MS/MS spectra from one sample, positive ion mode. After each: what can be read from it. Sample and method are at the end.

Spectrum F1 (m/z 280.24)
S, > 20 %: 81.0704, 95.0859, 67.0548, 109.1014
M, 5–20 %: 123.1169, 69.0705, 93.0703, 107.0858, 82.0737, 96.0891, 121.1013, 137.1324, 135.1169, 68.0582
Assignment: By mass alone: 137.1324 C10H17+, 123.1169 C9H15+, 109.1014 C8H13+, 107.0858 C8H11+, 95.0859 C7H11+, 93.0703 C7H9+, 81.0704 C6H9+, 69.0705 C5H9+, 67.0548 C5H7+. Observed at 6.7 min.

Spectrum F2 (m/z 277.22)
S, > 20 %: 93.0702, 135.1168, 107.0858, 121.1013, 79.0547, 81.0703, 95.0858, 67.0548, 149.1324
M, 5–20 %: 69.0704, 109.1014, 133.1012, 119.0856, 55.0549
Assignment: By mass alone: 69.0704 C5H9+, 67.0548 C5H7+. Observed at 6.7 min.

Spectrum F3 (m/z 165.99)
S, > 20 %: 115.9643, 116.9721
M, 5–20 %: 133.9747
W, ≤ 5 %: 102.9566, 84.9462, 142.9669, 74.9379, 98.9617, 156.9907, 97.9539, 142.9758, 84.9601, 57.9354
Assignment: Reads as inorganic or metal-containing ion. Estimated probability 0.80. Observed at 6.7 min.

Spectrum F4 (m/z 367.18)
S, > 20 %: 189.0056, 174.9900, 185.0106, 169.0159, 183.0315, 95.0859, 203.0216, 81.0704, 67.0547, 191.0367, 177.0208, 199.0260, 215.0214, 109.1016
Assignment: By mass alone: 109.1016 C8H13+, 95.0859 C7H11+, 81.0704 C6H9+, 67.0547 C5H7+. Observed at 6.7 min.

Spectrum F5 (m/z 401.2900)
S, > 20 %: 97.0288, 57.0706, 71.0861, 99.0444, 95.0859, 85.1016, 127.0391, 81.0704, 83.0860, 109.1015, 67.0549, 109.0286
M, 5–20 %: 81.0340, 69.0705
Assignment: By mass alone: 127.0391 C6H7O3+, 109.1015 C8H13+, 109.0286 C6H5O2+, 99.0444 C5H7O2+, 97.0288 C5H5O2+, 95.0859 C7H11+, 85.1016 C6H13+, 83.0860 C6H11+, 81.0704 C6H9+, 81.0340 C5H5O+, 71.0861 C5H11+, 69.0705 C5H9+. Observed at 6.7 min.

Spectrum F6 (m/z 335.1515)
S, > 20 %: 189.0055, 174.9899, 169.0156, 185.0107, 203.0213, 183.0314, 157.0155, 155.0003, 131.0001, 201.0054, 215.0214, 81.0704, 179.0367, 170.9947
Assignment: Probably not a sample metabolite as such: nickel adduct ion, NiC16H27N3O+. Estimated probability 0.84. Observed at 6.7 min.

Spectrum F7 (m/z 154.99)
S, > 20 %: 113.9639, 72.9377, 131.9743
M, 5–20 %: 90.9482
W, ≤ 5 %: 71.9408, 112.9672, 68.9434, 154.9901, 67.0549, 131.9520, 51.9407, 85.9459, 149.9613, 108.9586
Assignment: Reads as inorganic or metal-containing ion. Estimated probability 0.80. Observed at 6.7 min.

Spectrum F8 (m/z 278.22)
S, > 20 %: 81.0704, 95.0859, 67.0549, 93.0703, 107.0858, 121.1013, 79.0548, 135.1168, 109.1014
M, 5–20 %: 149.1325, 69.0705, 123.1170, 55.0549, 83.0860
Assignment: By mass alone: 123.1170 C9H15+, 109.1014 C8H13+, 95.0859 C7H11+, 83.0860 C6H11+, 81.0704 C6H9+, 69.0705 C5H9+, 67.0549 C5H7+. Observed at 6.7 min.

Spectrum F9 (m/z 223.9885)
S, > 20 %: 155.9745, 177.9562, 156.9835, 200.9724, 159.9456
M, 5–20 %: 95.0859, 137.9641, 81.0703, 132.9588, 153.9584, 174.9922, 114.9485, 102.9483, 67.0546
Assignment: Reads as inorganic or metal-containing ion. Estimated probability 0.80. Observed at 6.7 min.

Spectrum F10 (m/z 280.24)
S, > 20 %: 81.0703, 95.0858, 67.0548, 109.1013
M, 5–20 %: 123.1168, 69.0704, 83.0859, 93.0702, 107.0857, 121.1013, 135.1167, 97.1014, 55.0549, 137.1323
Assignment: By mass alone: 137.1323 C10H17+, 123.1168 C9H15+, 109.1013 C8H13+, 107.0857 C8H11+, 97.1014 C7H13+, 95.0858 C7H11+, 93.0702 C7H9+, 83.0859 C6H11+, 81.0703 C6H9+, 69.0704 C5H9+, 67.0548 C5H7+. Observed at 6.7 min.

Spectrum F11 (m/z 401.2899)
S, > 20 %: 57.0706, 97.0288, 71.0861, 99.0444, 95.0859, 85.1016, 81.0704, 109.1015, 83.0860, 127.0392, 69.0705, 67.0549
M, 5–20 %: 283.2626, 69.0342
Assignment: By mass alone: 127.0392 C6H7O3+, 109.1015 C8H13+, 99.0444 C5H7O2+, 97.0288 C5H5O2+, 95.0859 C7H11+, 85.1016 C6H13+, 83.0860 C6H11+, 81.0704 C6H9+, 71.0861 C5H11+, 69.0705 C5H9+. Observed at 6.8 min.

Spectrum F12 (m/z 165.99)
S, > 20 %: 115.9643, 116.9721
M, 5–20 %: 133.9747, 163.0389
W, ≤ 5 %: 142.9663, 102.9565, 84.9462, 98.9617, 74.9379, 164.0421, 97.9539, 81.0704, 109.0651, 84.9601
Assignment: Reads as inorganic or metal-containing ion. Estimated probability 0.80. Observed at 6.8 min.

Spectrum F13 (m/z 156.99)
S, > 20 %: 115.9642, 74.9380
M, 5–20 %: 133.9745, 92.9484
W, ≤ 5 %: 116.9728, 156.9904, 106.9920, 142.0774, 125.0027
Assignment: Reads as inorganic or metal-containing ion. Estimated probability 0.80. Observed at 6.8 min.

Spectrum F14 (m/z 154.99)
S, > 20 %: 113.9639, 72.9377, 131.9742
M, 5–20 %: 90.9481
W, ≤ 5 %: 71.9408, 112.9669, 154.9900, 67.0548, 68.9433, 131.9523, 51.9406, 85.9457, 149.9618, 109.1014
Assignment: Reads as inorganic or metal-containing ion. Estimated probability 0.80. Observed at 6.8 min.

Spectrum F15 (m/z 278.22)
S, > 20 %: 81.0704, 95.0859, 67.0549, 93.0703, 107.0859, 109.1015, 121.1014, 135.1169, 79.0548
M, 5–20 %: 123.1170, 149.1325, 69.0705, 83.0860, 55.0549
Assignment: Tentative composition C18H29O2+. What was isolated is the M+1 isotope of that ion. Estimated probability 0.71. Observed at 6.8 min.

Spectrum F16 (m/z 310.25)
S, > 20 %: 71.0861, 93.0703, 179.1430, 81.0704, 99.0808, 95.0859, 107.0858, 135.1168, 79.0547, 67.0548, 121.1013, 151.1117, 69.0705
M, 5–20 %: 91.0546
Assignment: By mass alone: 151.1117 C10H15O+, 107.0858 C8H11+, 99.0808 C6H11O+, 95.0859 C7H11+, 93.0703 C7H9+, 91.0546 C7H7+, 81.0704 C6H9+, 79.0547 C6H7+, 71.0861 C5H11+, 69.0705 C5H9+, 67.0548 C5H7+. Possible markers: 91.0546 (benzyl or tropylium). Observed at 6.8 min.

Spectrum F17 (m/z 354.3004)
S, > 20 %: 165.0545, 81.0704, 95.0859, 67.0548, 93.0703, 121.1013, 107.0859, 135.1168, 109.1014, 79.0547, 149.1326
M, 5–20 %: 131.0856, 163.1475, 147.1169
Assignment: By mass alone: 149.1326 C11H17+, 147.1169 C11H15+, 131.0856 C10H11+, 109.1014 C8H13+, 107.0859 C8H11+, 95.0859 C7H11+, 93.0703 C7H9+, 81.0704 C6H9+, 79.0547 C6H7+, 67.0548 C5H7+. Observed at 6.8 min.

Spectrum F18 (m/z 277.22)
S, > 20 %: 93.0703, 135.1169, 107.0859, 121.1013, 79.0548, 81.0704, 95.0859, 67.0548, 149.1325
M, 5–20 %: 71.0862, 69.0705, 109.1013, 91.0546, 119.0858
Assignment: By mass alone: 71.0862 C5H11+, 69.0705 C5H9+, 67.0548 C5H7+. Observed at 6.8 min.

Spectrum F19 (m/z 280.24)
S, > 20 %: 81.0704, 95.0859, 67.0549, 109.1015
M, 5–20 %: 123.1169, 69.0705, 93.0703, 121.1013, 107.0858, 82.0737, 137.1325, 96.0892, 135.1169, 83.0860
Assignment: By mass alone: 137.1325 C10H17+, 123.1169 C9H15+, 109.1015 C8H13+, 107.0858 C8H11+, 95.0859 C7H11+, 93.0703 C7H9+, 83.0860 C6H11+, 81.0704 C6H9+, 69.0705 C5H9+, 67.0549 C5H7+. Observed at 6.8 min.

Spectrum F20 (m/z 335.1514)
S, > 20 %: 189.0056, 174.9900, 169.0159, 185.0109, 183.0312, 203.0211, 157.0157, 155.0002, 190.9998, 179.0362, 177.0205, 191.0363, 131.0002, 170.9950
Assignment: Probably not a sample metabolite as such: nickel adduct ion, NiC16H27N3O+. Estimated probability 0.84. Observed at 6.8 min.

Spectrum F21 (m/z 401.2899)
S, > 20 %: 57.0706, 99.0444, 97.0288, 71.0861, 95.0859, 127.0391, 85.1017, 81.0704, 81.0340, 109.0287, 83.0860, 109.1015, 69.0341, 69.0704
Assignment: By mass alone: 127.0391 C6H7O3+, 109.1015 C8H13+, 109.0287 C6H5O2+, 99.0444 C5H7O2+, 97.0288 C5H5O2+, 95.0859 C7H11+, 85.1017 C6H13+, 83.0860 C6H11+, 81.0704 C6H9+, 81.0340 C5H5O+, 71.0861 C5H11+, 69.0704 C5H9+, 69.0341 C4H5O+. Observed at 6.8 min.

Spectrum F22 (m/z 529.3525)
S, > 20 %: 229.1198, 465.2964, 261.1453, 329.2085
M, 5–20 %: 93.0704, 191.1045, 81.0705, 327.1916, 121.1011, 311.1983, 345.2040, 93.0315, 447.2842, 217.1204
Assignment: By mass alone: 93.0704 C7H9+, 81.0705 C6H9+. Observed at 6.8 min.

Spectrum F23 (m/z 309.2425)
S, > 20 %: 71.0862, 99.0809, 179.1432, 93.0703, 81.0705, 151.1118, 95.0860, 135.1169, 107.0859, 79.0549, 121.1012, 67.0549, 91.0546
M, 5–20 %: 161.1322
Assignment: By mass alone: 151.1118 C10H15O+, 107.0859 C8H11+, 99.0809 C6H11O+, 95.0860 C7H11+, 93.0703 C7H9+, 91.0546 C7H7+, 81.0705 C6H9+, 79.0549 C6H7+. Possible markers: 91.0546 (benzyl or tropylium). Observed at 6.8 min.

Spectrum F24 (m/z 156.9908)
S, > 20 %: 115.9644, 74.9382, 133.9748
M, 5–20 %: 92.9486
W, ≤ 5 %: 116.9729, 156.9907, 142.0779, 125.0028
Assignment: Reads as inorganic or metal-containing ion. Estimated probability 0.80. Observed at 6.8 min.

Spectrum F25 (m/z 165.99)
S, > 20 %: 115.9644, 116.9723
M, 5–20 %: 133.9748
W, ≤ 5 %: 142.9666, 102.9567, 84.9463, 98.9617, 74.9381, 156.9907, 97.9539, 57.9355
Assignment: Reads as inorganic or metal-containing ion. Estimated probability 0.80. Observed at 6.8 min.

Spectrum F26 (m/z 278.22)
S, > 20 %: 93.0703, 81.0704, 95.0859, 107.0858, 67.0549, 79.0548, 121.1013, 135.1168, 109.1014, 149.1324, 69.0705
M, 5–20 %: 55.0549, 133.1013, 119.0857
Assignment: Tentatively the lipid FA 18:3;O (C18H30O3, [M+H-H2O]+). What was isolated is the M+1 isotope of that ion. Estimated probability 0.54. Observed at 6.8 min.

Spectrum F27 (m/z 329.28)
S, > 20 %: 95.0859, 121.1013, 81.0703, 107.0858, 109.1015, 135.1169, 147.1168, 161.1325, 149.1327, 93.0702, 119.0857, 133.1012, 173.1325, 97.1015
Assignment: By mass alone: 149.1327 C11H17+, 119.0857 C9H11+, 109.1015 C8H13+, 107.0858 C8H11+, 97.1015 C7H13+, 95.0859 C7H11+, 93.0702 C7H9+, 81.0703 C6H9+. Observed at 6.8 min.

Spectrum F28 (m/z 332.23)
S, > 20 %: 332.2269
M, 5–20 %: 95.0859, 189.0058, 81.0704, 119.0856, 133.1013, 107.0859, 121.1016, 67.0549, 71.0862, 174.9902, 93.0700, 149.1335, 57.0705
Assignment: Tentative composition C21H31O3+. What was isolated is the M+1 isotope of that ion. Estimated probability 0.66. Observed at 6.9 min.

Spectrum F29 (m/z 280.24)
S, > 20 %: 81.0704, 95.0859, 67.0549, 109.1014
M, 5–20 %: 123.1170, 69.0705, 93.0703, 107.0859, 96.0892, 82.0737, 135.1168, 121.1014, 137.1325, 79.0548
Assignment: By mass alone: 137.1325 C10H17+, 123.1170 C9H15+, 109.1014 C8H13+, 107.0859 C8H11+, 95.0859 C7H11+, 93.0703 C7H9+, 81.0704 C6H9+, 79.0548 C6H7+, 69.0705 C5H9+, 67.0549 C5H7+. Observed at 6.9 min.

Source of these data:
Source: Euphorbiaceae
Instrument: Q-Exactive Plus
Preparation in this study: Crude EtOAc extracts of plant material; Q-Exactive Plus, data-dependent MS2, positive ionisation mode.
Setting: New Caledonia
Extract: ethyl acetate
Material: plant crude extract
Method: Q-Exactive Plus, ddMS2, positive mode
Title: New Caledonian Euphorbiaceae part1
Accession: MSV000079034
